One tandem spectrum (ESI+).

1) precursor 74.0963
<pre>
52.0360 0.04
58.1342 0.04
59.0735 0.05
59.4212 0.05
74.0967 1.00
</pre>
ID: Ion formula C4H12N+; adduct and structure open. RT 4.5 min. Energy setting: 53.

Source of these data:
Organism: Rattus norvegicus
Instrument: Thermo Q Exactive Orbitrap
Sample: health: chronic social isolation (depression model); material: serum; time: 3 weeks treatment; treatment: fluoxetine; dose: 15 mg/kg/day; chromatography: HILIC; SeQuant ZIC-HILIC (150 x 2.1mm,5um)
Data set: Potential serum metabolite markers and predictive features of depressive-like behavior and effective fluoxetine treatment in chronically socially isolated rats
